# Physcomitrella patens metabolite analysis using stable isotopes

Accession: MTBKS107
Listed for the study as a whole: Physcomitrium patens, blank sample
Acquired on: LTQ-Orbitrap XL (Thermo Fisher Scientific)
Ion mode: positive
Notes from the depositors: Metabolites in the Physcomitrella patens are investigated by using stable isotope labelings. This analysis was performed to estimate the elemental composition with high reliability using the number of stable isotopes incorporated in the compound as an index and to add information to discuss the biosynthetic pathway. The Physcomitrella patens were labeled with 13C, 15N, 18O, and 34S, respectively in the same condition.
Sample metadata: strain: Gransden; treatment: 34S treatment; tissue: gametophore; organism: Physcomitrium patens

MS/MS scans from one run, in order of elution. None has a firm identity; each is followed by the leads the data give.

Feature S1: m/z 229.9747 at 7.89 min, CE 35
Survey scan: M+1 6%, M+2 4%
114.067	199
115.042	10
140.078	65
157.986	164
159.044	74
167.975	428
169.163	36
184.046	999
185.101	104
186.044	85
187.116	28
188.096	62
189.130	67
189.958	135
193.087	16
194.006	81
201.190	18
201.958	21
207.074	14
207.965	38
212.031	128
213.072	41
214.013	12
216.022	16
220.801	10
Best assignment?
Likely inorganic or metal-containing ion. A better scan would help confirm this.

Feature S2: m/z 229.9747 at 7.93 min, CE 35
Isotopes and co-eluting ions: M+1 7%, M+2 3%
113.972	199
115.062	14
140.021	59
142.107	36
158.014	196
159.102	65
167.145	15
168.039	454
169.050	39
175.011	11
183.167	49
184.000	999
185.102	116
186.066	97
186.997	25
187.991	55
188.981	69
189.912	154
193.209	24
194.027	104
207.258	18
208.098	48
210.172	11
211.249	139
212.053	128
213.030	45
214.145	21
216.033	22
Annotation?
Likely inorganic or metal-containing ion. A better scan would help confirm this.

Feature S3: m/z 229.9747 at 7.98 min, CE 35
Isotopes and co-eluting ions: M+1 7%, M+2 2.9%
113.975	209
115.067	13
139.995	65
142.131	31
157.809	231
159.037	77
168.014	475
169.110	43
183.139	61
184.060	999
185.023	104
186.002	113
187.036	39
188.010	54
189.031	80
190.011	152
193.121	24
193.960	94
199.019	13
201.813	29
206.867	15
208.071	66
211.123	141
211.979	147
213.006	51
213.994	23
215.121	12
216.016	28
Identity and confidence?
Likely inorganic or metal-containing ion. A better scan would help confirm this.

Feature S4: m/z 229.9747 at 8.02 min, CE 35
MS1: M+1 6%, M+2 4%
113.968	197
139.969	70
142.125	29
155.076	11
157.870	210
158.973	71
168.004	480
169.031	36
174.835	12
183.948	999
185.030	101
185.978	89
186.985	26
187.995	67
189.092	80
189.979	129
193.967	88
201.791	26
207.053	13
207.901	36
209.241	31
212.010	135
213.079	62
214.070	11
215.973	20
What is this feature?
Likely inorganic or metal-containing ion. A better scan would help confirm this.

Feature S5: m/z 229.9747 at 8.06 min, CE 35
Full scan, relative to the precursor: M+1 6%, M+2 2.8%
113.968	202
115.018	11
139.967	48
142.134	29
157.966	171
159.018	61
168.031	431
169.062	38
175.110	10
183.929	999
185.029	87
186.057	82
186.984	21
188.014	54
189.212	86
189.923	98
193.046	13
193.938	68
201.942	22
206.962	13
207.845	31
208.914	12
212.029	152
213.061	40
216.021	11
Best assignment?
Likely inorganic or metal-containing ion. A better scan would help confirm this.

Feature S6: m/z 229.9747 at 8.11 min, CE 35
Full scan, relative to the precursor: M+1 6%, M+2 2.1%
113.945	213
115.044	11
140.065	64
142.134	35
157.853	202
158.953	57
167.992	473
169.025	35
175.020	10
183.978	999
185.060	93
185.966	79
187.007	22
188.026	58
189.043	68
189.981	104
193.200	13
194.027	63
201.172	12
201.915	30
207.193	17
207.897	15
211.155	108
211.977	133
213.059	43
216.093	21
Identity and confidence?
Likely inorganic or metal-containing ion. A better scan would help confirm this.

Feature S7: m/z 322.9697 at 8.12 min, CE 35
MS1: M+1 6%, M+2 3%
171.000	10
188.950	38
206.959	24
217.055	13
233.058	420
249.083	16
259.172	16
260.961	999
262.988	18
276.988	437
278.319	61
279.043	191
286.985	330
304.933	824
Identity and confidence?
Likely inorganic or metal-containing ion.

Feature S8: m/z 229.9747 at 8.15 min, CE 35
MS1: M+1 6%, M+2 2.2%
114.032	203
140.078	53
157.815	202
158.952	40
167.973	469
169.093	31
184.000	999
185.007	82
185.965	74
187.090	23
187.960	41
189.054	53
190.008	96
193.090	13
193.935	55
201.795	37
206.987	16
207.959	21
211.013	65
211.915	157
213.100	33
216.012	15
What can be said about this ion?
Likely inorganic or metal-containing ion. A better scan would help confirm this.

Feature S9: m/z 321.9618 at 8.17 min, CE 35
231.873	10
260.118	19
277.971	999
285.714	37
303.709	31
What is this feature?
Likely inorganic or metal-containing ion.

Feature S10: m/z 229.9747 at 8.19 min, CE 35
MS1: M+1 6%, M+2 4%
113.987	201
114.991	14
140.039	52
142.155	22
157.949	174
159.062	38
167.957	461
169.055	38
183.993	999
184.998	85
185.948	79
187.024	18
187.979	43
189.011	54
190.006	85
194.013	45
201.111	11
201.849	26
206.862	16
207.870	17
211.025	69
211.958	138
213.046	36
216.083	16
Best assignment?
Likely inorganic or metal-containing ion. A better scan would help confirm this.

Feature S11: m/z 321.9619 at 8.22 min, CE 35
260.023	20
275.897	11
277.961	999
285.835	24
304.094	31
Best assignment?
Likely inorganic or metal-containing ion.

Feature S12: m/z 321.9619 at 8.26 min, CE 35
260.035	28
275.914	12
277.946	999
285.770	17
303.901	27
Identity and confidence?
Likely inorganic or metal-containing ion.

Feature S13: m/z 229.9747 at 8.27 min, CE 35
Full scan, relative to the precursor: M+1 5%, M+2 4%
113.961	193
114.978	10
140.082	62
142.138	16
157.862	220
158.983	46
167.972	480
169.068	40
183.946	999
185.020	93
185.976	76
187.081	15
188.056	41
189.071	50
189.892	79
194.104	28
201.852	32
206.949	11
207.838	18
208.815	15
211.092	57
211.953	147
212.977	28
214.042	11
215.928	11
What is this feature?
Likely inorganic or metal-containing ion.

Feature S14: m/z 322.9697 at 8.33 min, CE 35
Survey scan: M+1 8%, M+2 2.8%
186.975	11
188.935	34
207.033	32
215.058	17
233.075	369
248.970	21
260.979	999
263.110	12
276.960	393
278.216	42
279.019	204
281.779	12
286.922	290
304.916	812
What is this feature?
Likely inorganic or metal-containing ion.

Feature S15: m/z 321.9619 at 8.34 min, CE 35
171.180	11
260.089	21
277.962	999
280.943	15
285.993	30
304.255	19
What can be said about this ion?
Likely inorganic or metal-containing ion.

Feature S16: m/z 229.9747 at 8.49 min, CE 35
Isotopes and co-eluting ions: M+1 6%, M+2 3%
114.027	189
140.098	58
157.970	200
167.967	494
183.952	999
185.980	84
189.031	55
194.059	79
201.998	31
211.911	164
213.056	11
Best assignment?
Likely inorganic or metal-containing ion.

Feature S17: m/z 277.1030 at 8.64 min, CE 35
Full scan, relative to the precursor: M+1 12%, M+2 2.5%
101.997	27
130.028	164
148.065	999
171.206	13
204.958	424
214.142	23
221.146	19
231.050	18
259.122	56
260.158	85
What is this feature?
Best ion formula, uncertain: C10H17N2O7+. Some main peaks are unassigned, so the spectrum may be mixed.

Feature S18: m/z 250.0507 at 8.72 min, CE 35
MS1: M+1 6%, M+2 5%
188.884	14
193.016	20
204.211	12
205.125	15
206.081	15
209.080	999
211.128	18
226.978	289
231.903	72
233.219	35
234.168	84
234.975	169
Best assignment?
Likely inorganic or metal-containing ion. A better scan would help confirm this.

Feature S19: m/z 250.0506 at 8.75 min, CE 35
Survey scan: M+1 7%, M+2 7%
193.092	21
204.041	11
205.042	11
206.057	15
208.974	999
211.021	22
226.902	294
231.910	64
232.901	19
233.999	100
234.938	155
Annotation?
Likely inorganic or metal-containing ion.
